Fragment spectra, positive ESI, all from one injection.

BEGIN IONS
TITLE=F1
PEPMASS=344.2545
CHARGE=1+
69.070 4 C5H9+
70.065 3
72.081 9 C4H10N+
84.081 3
86.096 100 C5H12N+
95.049 2
185.164 4 C10H21N2O+
199.181 24 C11H23N2O+
213.160 3
227.175 22 C12H23N2O2+
231.170 6 C11H23N2O3+
END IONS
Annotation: [M+H]+ of C17H33N3O4; a weak lead is Leu-Ile-Val, CCC(C)C(NC(=O)C(N)CC(C)C)C(=O)NC(C(=O)O)C(C)C or something close to it. Confidence 0.52. RT = 245 s.
Possible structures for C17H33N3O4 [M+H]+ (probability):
- Ile-Ile-Val, CCC(C)C(N)C(=O)NC(C(=O)NC(C(=O)O)C(C)C)C(C)CC: 0.18
- Leu-Ile-Val, CCC(C)C(NC(=O)C(N)CC(C)C)C(=O)NC(C(=O)O)C(C)C: 0.07
- Ile-Leu-Val, CCC(C)C(N)C(=O)NC(CC(C)C)C(=O)NC(C(=O)O)C(C)C: 0.07
- Leu-Leu-Val, CC(C)CC(N)C(=O)NC(CC(C)C)C(=O)NC(C(=O)O)C(C)C: 0.05
- not listed: 0.63

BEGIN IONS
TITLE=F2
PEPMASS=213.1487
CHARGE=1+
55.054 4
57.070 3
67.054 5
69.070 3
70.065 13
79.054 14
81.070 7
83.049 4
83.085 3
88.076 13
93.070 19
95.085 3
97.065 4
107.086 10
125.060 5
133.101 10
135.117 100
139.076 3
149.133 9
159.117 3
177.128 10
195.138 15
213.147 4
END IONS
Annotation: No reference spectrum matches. No formula scored well. Mass differences fit H2O to 195.138, 2 H2O to 177.128. By mass alone: 149.133 C11H17+, 135.117 C10H15+, 125.060 C7H9O2+, 107.086 C8H11+, 93.070 C7H9+, 81.070 C6H9+, 79.054 C6H7+. RT = 243 s

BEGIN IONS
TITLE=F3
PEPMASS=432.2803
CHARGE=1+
70.065 4
72.081 3
84.081 3
86.096 2
87.044 6 C4H7O2+
89.060 100 C4H9O2+ from *CCOCCO
107.070 2
131.070 3
133.086 61 C6H13O3+ from *CCOCCOCCO
177.112 23 C8H17O4+ from *CCOCCOCCOCCO
221.138 4 C10H21O5+ from *CCOCCOCCOCCOCCO
327.201 2
415.253 32 C18H39O10+ (loss of NH3)
END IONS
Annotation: [M+NH4]+ of C18H38O10, probably Nonaethylene glycol, OCCOCCOCCOCCOCCOCCOCCOCCOCCO. Confidence 0.88. RT = 239 s.
Possible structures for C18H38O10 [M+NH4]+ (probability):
- Nonaethylene glycol, OCCOCCOCCOCCOCCOCCOCCOCCOCCO: 0.88
- not listed: 0.12

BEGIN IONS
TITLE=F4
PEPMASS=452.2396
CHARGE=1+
69.070 5 C5H9+
72.081 11 C4H10N+
80.011 5
82.065 10 C5H8N+
84.080 7 C5H10N+
86.096 44 C5H12N+
87.998 6
89.060 7 C4H9O2+
91.060 6
100.076 100 C5H10NO+
146.081 73 C6H12NO3+
150.971 5
155.069 10 C8H11O3+
156.066 6 C7H10NO3+
163.131 7
259.165 47 C12H23N2O4+
287.158 16
309.251 7
419.922 7
END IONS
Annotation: C22H34N3O7+; most likely C22H33N3O7 as [M+H]+. No structure assigned. Likely class: Carboxylic acids and derivatives. Confidence 0.87. RT = 259 s

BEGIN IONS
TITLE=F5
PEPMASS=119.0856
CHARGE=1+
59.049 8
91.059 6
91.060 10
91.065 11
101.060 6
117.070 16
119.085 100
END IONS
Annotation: The ion is C9H11+. This scan alone may not settle the call. RT = 246 s

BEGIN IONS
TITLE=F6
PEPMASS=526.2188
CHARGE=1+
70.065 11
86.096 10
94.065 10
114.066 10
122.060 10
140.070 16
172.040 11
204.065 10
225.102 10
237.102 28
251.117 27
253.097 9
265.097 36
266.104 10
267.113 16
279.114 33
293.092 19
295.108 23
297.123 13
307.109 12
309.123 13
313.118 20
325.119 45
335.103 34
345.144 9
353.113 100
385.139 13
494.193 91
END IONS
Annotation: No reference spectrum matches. Ranked ion formulas (unconfirmed): C27H32N3O8+ (score 0.10, explains 94%). Mass differences fit CH4O to 494.193. By mass alone: 140.070 C7H10NO2+, 122.060 C7H8NO+, 114.066 C4H8N3O+, 94.065 C6H8N+, 86.096 C5H12N+, 70.065 C4H8N+. RT = 258 s

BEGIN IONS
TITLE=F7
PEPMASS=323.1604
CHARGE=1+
55.054 5 C4H7+
58.065 4 C3H8N+
60.056 6
67.055 6 C5H7+
69.070 8 C5H9+
79.054 5 C6H7+
81.070 11 C6H9+
86.096 11 C5H12N+
93.070 9 C7H9+
95.049 6 C6H7O+
95.085 7 C7H11+
96.044 21 C5H6NO+
96.081 9 C6H10N+
97.065 5 C6H9O+
105.070 4 C8H9+
119.085 5 C9H11+
121.101 5 C9H13+
124.076 39 C7H10NO+
130.996 4
136.076 52 C8H10NO+
138.091 4
146.060 5 C9H8NO+
155.071 4
164.071 100 C9H10NO2+
182.081 75 C9H12NO3+
264.134 5
273.744 4
283.011 4
END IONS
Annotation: Ion formula probably C16H23N2O5+. Another ion of the same compound would help confirm this. Confidence 0.56. RT = 250 s

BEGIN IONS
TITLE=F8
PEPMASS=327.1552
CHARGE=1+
69.070 7 C5H9+
84.081 5 C5H10N+
94.065 10 C6H8N+
118.028 4 C7H4NO+
118.065 6 C8H8N+
120.044 8 C7H6NO+
122.060 13 C7H8NO+
132.044 5 C8H6NO+
136.039 9 C7H6NO2+
136.076 5 C8H10NO+
138.055 13 C7H8NO2+
147.055 7 C8H7N2O+
150.055 7 C8H8NO2+
162.055 5 C9H8NO2+
166.050 23 C8H8NO3+
178.123 27 C11H16NO+
194.045 6 C9H8NO4+
194.117 5 C11H16NO2+
222.112 49 C12H16NO3+
224.128 28 C12H18NO3+
232.097 5 C13H14NO3+ (loss of C2H9NO3)
249.123 17 C13H17N2O3+ (loss of C2H6O3)
250.107 100 C13H16NO4+ (loss of C2H7NO2)
264.123 32 C14H18NO4+ (loss of CH5NO2)
267.134 56 C13H19N2O4+ (loss of C2H4O2)
274.107 40 C15H16NO4+ (loss of 2 H2O + NH3)
291.134 7 C15H19N2O4+ (loss of 2 H2O)
292.118 77 C15H18NO5+ (loss of H2O + NH3)
END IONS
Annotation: C15H23N2O6+; most likely C15H22N2O6 as [M+H]+. No structure assigned. Confidence 0.86. RT = 251 s

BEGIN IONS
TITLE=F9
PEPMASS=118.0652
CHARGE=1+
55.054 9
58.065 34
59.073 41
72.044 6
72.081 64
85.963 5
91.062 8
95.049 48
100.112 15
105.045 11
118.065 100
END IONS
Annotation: The ion is C8H8N+. May be an in-source fragment. RT = 239 s

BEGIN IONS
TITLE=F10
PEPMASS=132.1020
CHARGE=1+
69.070 4
72.044 25 C3H6NO+ (loss of C3H8O)
72.081 2
86.096 100 C5H12N+ (loss of CH2O2)
88.004 3
132.102 2 C6H14NO2+ precursor
END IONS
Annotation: [M+H]+ of C6H13NO2; a weak lead is Leucine, CC(C)CC(N)C(=O)O or something close to it. Confidence 0.68. RT = 244 s.
Possible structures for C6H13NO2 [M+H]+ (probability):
- Leucine, CC(C)CC(N)C(=O)O: 0.68
- Isoleucine, CCC(C)C(N)C(=O)O: 0.04
- not listed: 0.28

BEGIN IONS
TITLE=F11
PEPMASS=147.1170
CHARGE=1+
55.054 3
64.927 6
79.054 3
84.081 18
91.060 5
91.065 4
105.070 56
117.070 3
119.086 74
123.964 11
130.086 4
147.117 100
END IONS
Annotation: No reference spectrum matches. No formula scored well. Mass differences fit C2H4 to 119.086, C3H6 to 105.070. By mass alone: 119.086 C9H11+, 105.070 C8H9+. RT = 240 s

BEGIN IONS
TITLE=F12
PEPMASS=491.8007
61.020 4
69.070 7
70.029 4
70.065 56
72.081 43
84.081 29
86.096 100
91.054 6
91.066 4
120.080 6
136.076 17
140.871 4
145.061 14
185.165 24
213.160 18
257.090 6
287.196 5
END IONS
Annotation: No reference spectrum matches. No formula scored well. By mass alone: 145.061 C5H9N2O3+, 136.076 C8H10NO+, 120.080 C8H10N+, 91.054 C7H7+, 86.096 C5H12N+, 84.081 C5H10N+, 72.081 C4H10N+, 70.065 C4H8N+, 69.070 C5H9+. Often a marker: 136.076 (tyrosine immonium), 86.096 (leucine or isoleucine immonium), 84.081 (lysine or pipecolate immonium); isomers are possible. RT = 252 s

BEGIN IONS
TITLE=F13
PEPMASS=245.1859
69.070 5 C5H9+
79.054 4
86.096 100 C5H12N+
93.070 3
107.085 3
119.085 5 C9H11+
121.101 68 C9H13+
131.085 4 C10H11+
132.102 2
135.117 5 C10H15+
145.101 4
149.096 4
163.112 13 C11H15O+ (loss of CH10N2O2)
181.122 11 C11H17O2+ (loss of CH8N2O)
191.107 16
209.117 8
227.085 2
227.128 15
245.186 7 C12H25N2O3+ precursor
END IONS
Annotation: [M+H]+ of C12H24N2O3; a weak lead is Leucylleucine, CC(C)CC(N)C(=O)NC(CC(C)C)C(=O)O or something close to it. Likely class: Carboxylic acids and derivatives. Confidence 0.62. RT = 239 s.
Possible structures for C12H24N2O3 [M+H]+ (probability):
- Leucylleucine, CC(C)CC(N)C(=O)NC(CC(C)C)C(=O)O: 0.05
- Isoleucylisoleucine, CCC(C)C(N)C(=O)NC(C(=O)O)C(C)CC: 0.05
- H-Leu-Ile-OH, CCC(C)C(NC(=O)C(N)CC(C)C)C(=O)O: 0.03
- not listed: 0.87

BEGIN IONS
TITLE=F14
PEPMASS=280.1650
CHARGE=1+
69.927 4
72.081 12 C4H10N+
86.096 4 C5H12N+
87.044 3
91.065 5
120.081 27 C8H10N+
121.084 8
147.091 8 C9H11N2+
149.024 6 C8H5O3+
161.108 3
173.070 5
180.101 4 C10H14NO2+
191.082 21 C10H11N2O2+ (loss of C4H11NO)
203.848 3
217.097 24 C12H13N2O2+ (loss of C2H9NO)
235.108 100 C12H15N2O3+ (loss of C2H7N)
256.261 3
280.163 4 C14H22N3O3+ precursor
END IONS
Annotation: Ion formula probably C14H22N3O3+. Confidence 0.86. RT = 255 s

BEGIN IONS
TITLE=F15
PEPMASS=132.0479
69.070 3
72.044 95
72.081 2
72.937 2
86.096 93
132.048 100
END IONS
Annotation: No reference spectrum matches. No formula scored well. By mass alone: 72.044 C3H6NO+. RT = 241 s

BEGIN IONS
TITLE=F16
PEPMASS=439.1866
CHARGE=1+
55.054 4 C4H7+
70.065 30 C4H8N+
72.081 38 C4H10N+
84.081 6 C5H10N+
86.096 29 C5H12N+
98.060 6 C5H8NO+
116.071 8 C5H10NO2+
119.049 3
147.044 14 C9H7O2+
183.149 9 C10H19N2O+
191.071 11 C11H11O3+
201.053 86
204.101 7 C12H14NO2+
211.144 6 C11H19N2O2+
213.124 5 C10H17N2O3+
235.076 6
241.037 6
256.060 66 C14H10NO4+
263.070 12 C17H11O3+
280.074 3
291.065 14 C18H11O4+
296.103 4
298.108 13 C17H16NO4+
323.091 39 C19H15O5+
324.228 4
394.164 3
422.159 29 C24H24NO6+ (loss of NH3)
439.187 100 C24H27N2O6+ precursor
END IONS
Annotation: C24H27N2O6+; most likely C24H26N2O6 as [M+H]+. No structure assigned. Confidence 0.83. RT = 242 s

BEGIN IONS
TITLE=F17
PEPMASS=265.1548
55.054 12 C4H7+
72.081 100 C4H10N+
120.081 12 C8H10N+
122.071 4
147.044 2
148.048 4
166.086 11 C9H12NO2+ (loss of C5H9NO)
265.155 4 C14H21N2O3+ precursor
END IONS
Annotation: Likely Valylphenylalanine, CC(C)C(N)C(=O)NC(Cc1ccccc1)C(=O)O or a close isomer (C14H20N2O3, [M+H]+). Confidence 0.77. RT = 246 s.
Possible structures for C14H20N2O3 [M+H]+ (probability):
- Valylphenylalanine, CC(C)C(N)C(=O)NC(Cc1ccccc1)C(=O)O: 0.77
- not listed: 0.23

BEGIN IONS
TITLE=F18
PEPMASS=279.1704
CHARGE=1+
84.081 2
86.096 79 C5H12N+
92.049 3
103.054 3
108.044 5 C6H6NO+
120.081 100 C8H10N+
124.087 7
149.023 9 C8H5O3+
156.011 3
166.086 6 C9H12NO2+
204.044 6
219.057 2
279.170 10 C15H23N2O3+ precursor
END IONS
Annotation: [M+H]+ of C15H22N2O3; a weak lead is H-Ile-Phe, CCC(C)C(N)C(=O)NC(Cc1ccccc1)C(=O)O or something close to it. Confidence 0.63. RT = 243 s.
Possible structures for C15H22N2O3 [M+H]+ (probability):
- H-Leu-Phe-OH, CC(C)CC(N)C(=O)NC(Cc1ccccc1)C(=O)O: 0.12
- H-Phe-Leu-OH, CC(C)CC(NC(=O)C(N)Cc1ccccc1)C(=O)O: 0.06
- H-Ile-Phe, CCC(C)C(N)C(=O)NC(Cc1ccccc1)C(=O)O: 0.05
- Phenylalanylisoleucine, CCC(C)C(NC(=O)C(N)Cc1ccccc1)C(=O)O: 0.03
- not listed: 0.74

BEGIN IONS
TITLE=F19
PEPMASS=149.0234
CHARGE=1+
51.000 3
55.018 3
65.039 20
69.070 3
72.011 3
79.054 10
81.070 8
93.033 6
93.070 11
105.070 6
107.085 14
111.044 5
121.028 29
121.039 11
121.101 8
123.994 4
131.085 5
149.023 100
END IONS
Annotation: The ion is C8H5O3+. RT = 256 s

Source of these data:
Organism: Mus musculus
Mass spectrometer: Q Exactive
Sample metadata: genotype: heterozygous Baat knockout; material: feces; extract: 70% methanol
Project: BAAT knockout mouse metabolome
Keywords: Mouse, bile acid, BAAT
